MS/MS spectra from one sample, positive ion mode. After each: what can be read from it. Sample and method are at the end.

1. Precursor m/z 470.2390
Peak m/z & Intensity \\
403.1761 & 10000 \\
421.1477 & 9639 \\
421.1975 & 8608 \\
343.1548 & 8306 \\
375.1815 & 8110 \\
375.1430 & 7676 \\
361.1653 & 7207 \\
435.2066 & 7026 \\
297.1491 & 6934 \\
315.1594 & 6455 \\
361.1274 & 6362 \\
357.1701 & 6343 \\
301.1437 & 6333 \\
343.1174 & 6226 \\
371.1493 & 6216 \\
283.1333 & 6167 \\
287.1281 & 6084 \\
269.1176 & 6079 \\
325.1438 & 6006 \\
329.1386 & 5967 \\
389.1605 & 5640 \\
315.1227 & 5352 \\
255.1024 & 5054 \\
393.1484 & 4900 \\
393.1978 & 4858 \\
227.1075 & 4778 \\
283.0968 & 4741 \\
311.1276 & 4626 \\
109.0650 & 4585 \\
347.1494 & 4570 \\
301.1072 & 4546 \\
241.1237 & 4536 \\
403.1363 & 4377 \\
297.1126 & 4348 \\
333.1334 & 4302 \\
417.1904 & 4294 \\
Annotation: C23H36NO9+; most likely C23H32O9 as [M+NH4]+. No structure assigned. Elutes at 8.0 min.

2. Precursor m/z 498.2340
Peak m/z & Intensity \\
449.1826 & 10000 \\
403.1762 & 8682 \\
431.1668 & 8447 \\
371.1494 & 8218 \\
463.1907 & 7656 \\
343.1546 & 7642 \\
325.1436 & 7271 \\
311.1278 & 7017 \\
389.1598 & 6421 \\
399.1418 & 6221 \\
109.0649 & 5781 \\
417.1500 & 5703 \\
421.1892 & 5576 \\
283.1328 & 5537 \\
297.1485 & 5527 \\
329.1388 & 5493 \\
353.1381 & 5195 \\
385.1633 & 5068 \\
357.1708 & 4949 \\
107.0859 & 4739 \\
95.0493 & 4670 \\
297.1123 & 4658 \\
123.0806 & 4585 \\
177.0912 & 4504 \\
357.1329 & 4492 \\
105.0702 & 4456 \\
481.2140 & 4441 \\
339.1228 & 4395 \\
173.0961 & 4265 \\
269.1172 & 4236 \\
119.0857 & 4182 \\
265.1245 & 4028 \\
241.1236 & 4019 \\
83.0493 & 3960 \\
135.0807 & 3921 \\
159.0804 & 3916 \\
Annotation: C24H36NO10+; most likely C24H32O10 as [M+NH4]+. No structure assigned. (p = 0.81). Elutes at 8.0 min.

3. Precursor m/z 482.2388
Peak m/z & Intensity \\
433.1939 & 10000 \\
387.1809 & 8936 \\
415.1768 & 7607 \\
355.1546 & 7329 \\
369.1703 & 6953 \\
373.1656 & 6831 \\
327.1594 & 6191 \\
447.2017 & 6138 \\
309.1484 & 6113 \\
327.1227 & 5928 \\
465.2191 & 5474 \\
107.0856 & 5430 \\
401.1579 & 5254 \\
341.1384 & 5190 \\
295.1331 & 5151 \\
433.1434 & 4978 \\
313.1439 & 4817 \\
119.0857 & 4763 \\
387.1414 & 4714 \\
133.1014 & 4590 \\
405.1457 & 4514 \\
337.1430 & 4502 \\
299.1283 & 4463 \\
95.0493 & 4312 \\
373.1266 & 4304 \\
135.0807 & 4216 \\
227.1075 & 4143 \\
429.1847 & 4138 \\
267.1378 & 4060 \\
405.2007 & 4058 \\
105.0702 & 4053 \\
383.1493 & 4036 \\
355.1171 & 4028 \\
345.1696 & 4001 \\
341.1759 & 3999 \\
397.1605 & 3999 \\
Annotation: Mass differences fit H2O + NH3 to 447.2017. Composition C24H36NO9+; not identified further. (p = 1.00). Elutes at 8.1 min.

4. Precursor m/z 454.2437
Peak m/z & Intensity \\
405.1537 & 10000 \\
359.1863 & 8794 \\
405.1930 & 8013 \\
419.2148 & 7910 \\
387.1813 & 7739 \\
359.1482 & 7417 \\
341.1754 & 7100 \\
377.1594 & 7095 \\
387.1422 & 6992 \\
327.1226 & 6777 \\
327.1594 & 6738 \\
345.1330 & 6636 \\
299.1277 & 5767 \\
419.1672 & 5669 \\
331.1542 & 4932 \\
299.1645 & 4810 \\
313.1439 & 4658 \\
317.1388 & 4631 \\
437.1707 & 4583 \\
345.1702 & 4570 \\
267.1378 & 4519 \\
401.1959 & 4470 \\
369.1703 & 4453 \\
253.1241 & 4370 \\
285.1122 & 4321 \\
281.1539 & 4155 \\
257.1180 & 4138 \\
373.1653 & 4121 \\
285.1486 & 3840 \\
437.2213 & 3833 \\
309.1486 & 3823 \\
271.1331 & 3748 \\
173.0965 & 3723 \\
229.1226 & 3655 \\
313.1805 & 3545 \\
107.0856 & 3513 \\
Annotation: C23H36NO8+; most likely C23H32O8 as [M+NH4]+. No structure assigned. Elutes at 8.1 min.

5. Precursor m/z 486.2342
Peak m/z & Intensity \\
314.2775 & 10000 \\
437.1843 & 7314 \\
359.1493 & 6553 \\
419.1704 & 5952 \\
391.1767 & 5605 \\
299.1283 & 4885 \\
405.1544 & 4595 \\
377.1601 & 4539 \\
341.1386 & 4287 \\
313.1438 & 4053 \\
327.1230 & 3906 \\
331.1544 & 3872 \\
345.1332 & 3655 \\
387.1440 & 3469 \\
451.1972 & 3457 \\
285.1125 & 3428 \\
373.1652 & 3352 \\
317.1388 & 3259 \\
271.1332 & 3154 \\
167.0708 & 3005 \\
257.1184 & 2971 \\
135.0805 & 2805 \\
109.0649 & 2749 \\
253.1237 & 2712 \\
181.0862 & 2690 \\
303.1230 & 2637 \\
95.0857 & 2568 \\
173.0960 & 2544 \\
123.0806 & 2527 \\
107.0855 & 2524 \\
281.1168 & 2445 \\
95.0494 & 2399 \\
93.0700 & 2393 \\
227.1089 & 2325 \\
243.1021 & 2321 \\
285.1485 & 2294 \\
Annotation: Mass differences fit H2O + NH3 to 451.1972. C23H36NO10+; most likely C23H32O10 as [M+NH4]+. No structure assigned. (p = 0.95). Elutes at 8.1 min.

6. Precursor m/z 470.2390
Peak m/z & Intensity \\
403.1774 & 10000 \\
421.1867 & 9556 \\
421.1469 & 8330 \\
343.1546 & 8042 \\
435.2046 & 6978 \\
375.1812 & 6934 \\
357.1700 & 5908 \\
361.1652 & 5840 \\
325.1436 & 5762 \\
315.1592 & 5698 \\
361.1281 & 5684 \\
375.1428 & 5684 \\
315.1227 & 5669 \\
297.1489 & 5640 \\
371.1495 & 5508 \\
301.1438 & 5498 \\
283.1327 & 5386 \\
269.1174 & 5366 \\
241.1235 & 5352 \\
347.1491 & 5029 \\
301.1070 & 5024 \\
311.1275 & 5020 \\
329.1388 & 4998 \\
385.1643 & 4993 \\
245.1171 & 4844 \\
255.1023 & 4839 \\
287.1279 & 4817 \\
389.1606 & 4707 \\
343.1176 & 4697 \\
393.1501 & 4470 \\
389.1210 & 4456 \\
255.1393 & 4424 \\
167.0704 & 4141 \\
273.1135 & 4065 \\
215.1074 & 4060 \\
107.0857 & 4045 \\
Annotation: Composition C23H36NO9+; not identified further. Elutes at 8.1 min.

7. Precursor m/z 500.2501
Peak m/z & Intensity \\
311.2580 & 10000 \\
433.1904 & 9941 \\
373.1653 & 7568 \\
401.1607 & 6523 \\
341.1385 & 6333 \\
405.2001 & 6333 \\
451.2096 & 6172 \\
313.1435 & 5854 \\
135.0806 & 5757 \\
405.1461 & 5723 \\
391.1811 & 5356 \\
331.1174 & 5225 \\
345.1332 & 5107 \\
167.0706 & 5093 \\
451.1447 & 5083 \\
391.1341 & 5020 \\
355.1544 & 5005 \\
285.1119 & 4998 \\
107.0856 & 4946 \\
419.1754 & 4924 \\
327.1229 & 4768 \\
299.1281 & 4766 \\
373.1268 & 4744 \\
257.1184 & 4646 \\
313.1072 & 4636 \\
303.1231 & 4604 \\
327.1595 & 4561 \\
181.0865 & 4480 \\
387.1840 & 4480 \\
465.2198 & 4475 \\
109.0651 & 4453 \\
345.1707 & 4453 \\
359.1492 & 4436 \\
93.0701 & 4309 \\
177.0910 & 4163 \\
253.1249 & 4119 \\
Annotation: Composition C24H38NO10+; not identified further. This scan alone may not settle the call. Elutes at 8.1 min.

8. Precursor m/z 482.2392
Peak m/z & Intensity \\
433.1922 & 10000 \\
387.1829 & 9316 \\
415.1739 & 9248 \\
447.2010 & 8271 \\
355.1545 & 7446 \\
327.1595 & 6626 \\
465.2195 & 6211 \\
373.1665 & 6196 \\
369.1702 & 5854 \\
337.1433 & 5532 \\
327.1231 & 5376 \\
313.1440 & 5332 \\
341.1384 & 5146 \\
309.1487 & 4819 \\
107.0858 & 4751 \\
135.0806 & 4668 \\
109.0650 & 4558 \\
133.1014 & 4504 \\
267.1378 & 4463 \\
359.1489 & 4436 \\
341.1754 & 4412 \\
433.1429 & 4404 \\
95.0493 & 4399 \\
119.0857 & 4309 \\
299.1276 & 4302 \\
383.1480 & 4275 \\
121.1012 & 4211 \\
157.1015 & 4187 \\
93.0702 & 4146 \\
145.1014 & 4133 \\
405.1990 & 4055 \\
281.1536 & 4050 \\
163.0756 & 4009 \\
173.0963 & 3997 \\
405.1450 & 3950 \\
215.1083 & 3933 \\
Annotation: Composition C24H36NO9+; not identified further. (p = 1.00). Elutes at 8.2 min.

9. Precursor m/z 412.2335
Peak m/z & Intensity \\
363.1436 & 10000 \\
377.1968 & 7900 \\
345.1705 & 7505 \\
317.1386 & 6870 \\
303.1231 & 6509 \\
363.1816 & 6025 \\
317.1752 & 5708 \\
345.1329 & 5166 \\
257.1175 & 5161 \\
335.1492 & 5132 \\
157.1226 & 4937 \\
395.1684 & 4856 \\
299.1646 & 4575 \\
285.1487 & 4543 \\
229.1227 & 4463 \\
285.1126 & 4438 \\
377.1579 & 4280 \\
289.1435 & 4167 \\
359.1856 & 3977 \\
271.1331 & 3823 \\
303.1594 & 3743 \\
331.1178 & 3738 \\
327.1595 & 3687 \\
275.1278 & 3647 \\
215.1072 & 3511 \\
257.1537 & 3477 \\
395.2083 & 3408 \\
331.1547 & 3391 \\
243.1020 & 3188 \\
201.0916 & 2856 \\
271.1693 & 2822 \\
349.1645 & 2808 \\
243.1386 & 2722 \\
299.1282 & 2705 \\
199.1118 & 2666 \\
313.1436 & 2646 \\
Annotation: Mass differences fit H2O + NH3 to 377.1968. C21H34NO7+; most likely C21H30O7 as [M+NH4]+. No structure assigned. (p = 0.97). Elutes at 8.2 min.

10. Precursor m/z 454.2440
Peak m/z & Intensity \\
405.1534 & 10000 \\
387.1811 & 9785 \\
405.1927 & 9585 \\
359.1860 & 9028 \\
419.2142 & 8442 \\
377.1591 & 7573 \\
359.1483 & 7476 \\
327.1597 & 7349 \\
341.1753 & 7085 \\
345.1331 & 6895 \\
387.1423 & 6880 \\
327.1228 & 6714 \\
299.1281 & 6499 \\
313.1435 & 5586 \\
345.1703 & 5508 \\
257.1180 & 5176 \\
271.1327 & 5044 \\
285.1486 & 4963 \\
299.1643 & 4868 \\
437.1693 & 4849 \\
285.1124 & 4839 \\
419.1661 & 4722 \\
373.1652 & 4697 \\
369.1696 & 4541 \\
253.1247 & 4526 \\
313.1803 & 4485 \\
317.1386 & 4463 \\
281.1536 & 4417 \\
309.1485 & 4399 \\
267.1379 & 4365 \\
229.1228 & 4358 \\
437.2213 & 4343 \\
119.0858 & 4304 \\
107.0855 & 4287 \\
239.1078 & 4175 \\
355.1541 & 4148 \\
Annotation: C23H36NO8+; most likely C23H32O8 as [M+NH4]+. No structure assigned. Elutes at 8.2 min.

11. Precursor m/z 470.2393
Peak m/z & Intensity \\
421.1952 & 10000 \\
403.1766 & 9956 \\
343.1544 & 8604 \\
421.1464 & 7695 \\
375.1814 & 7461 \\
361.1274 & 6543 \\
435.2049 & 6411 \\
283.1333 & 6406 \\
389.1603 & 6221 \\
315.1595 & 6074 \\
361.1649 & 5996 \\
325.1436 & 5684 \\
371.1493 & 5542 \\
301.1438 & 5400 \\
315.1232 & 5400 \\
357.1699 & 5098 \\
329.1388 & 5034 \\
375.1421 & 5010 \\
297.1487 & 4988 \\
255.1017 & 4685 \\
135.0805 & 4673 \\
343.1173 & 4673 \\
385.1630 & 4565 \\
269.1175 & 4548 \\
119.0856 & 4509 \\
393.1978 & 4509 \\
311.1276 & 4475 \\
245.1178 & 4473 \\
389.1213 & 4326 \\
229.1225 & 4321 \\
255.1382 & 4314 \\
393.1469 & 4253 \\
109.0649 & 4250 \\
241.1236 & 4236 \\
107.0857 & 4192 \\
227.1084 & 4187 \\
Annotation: C23H36NO9+; most likely C23H32O9 as [M+NH4]+. No structure assigned. Elutes at 8.2 min.

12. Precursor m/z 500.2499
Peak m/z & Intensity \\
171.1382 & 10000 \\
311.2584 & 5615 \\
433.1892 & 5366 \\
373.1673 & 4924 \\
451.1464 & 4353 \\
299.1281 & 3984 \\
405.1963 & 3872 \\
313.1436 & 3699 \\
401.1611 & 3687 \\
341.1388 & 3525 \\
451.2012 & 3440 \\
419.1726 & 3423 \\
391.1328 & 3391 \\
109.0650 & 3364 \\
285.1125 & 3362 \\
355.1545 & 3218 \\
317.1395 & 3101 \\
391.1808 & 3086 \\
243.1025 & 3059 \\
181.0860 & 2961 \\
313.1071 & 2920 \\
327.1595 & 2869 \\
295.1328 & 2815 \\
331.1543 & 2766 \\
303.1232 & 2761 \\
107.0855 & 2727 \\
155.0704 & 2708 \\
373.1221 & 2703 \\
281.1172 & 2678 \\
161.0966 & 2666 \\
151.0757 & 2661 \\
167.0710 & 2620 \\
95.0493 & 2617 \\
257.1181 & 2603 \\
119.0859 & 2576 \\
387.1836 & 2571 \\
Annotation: Composition C24H38NO10+; not identified further. This scan alone may not settle the call. Elutes at 8.2 min.

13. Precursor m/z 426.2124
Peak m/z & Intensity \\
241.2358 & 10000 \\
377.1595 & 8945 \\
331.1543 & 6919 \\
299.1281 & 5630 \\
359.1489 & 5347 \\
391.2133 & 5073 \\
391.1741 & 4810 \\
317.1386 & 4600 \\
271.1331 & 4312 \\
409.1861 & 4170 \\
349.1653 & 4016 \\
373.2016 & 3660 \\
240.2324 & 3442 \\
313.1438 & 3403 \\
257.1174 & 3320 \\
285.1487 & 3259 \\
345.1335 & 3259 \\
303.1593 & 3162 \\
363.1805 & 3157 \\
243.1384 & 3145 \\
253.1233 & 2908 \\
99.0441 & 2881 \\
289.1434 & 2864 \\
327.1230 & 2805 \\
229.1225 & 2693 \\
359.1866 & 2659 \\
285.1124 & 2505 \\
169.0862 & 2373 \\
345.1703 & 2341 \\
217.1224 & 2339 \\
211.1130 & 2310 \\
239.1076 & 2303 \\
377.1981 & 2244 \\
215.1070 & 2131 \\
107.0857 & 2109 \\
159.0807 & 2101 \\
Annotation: Mass differences fit NH3 to 409.1861. C21H32NO8+; most likely C21H28O8 as [M+NH4]+. No structure assigned. (p = 0.95). Elutes at 8.3 min.

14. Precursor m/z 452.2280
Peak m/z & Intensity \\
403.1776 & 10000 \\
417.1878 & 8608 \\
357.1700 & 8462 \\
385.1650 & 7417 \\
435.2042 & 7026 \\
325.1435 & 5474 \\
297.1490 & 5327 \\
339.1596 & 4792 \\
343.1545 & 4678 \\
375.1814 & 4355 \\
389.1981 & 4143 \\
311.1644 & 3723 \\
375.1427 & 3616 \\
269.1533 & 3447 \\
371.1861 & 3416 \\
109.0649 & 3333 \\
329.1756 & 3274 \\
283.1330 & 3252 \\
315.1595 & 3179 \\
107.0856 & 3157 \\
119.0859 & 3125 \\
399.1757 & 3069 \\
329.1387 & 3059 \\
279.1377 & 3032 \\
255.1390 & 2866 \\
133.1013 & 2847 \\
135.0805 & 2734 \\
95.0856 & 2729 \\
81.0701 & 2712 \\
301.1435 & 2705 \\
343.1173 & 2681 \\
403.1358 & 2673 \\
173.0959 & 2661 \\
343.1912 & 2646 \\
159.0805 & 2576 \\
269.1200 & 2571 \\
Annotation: C23H34NO8+; most likely C23H30O8 as [M+NH4]+. No structure assigned. Class: Prenol lipids. (p = 0.95). Elutes at 8.3 min.

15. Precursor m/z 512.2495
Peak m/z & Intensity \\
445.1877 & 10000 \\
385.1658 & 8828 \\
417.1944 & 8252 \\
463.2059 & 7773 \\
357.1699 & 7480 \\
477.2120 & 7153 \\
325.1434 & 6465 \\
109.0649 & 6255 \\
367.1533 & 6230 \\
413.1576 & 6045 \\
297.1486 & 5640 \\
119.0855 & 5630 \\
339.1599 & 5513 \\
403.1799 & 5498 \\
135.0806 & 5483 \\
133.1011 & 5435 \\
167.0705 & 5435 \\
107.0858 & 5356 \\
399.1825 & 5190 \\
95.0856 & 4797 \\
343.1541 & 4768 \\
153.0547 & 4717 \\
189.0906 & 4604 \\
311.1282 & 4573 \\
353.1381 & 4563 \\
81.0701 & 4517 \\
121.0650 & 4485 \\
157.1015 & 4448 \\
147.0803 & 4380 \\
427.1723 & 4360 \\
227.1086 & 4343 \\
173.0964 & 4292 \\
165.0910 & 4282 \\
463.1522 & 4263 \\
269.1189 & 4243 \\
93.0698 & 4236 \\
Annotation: Mass differences fit H2O + NH3 to 477.2120. Composition C25H38NO10+; not identified further. (p = 1.00). Elutes at 8.3 min.

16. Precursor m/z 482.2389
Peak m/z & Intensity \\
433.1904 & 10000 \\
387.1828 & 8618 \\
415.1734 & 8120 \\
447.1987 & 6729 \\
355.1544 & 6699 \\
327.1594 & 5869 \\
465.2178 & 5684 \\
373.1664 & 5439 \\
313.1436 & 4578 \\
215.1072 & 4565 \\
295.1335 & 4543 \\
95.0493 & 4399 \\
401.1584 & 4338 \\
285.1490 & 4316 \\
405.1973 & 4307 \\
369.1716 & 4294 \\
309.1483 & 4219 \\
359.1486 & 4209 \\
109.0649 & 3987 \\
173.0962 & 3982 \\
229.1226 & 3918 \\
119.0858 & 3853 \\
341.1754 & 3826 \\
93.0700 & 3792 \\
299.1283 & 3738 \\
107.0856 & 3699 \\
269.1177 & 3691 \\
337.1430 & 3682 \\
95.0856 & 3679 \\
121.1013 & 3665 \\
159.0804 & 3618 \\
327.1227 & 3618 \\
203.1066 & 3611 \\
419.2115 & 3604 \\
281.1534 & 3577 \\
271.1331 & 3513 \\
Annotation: C24H36NO9+; most likely C24H32O9 as [M+NH4]+. No structure assigned. Elutes at 8.3 min.

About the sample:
Source given for the study: Ocean Environmental Samples
Instrument: Q Exactive
This injection: method: Q Exactive
Data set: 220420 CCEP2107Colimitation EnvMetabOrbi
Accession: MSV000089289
